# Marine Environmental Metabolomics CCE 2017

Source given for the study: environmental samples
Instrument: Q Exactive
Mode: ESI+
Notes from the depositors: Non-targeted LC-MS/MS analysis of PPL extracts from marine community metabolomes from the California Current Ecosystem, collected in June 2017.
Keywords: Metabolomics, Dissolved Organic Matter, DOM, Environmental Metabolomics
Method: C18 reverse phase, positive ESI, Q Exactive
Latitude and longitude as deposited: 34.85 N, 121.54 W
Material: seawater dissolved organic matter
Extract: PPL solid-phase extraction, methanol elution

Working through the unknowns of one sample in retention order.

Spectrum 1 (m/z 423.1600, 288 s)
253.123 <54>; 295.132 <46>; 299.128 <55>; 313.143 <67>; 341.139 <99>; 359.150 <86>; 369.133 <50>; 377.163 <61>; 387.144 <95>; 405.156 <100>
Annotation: Probably not a sample metabolite as such: calcium adduct ion, CaC16H33NO7S+. This scan alone may not settle the call. Estimated probability 0.80.

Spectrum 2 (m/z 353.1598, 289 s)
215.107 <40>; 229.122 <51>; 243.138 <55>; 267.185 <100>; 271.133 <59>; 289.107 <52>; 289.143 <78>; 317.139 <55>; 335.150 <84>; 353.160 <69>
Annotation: Precursor loses H2O to 335.150, 2 H2O to 317.139, CH2O2 + H2O to 289.143. Peaks explained: 335.150 C18H23O6+, 289.143 C17H21O4+, 271.133 C17H19O3+. C18H25O7+; most likely C18H24O7 as [M+H]+. No structure assigned. Estimated probability 0.96.

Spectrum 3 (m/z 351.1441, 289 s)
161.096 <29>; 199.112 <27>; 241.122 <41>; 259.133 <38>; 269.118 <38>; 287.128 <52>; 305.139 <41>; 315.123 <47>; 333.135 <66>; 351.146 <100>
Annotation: Precursor loses H2O to 333.135, 2 H2O to 315.123, CH2O2 to 305.139, CH2O2 + H2O to 287.128.

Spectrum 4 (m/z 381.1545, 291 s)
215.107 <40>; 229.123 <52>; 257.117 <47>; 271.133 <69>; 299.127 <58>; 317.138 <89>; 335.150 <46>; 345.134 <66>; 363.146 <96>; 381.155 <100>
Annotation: Precursor loses 2 H2O to 345.134, CH2O2 to 335.150, CH2O2 + H2O to 317.138. C19H25O8+; most likely C19H24O8 as [M+H]+. No structure assigned. Estimated probability 0.95.

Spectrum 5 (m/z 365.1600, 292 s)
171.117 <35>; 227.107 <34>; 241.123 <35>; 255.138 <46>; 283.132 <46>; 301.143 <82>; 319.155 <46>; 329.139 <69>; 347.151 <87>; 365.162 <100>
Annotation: Precursor loses H2O to 347.151, 2 H2O to 329.139, CH2O2 to 319.155, CH2O2 + H2O to 301.143. Small ions: 171.117 C13H15+.

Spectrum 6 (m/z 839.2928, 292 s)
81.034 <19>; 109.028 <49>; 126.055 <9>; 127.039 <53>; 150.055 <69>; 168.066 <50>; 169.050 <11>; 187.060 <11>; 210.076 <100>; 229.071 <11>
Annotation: Fragments: 210.076 C10H12NO4+, 168.066 C8H10NO3+, 150.055 C8H8NO2+, 127.039 C6H7O3+. C34H51N2O22+; most likely C34H47NO22 as [M+NH4]+. No structure assigned. Estimated probability 0.71.

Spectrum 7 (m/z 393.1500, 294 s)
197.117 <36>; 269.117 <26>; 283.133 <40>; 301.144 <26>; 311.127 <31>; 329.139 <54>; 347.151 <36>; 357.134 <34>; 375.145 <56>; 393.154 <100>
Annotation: Probably not a sample metabolite as such: calcium adduct ion, CaC15H31NO6S+. Estimated probability 0.61.

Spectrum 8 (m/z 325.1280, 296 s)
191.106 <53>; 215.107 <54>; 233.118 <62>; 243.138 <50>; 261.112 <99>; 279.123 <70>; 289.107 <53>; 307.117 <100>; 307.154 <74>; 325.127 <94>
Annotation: Precursor loses H2O to 307.117, 2 H2O to 289.107, CH2O2 to 279.123, CH2O2 + H2O to 261.112. Main product ions: 307.117 C16H19O6+, 279.123 C15H19O5+, 261.112 C15H17O4+. C16H21O7+; most likely C16H20O7 as [M+H]+. No structure assigned. Estimated probability 0.85.
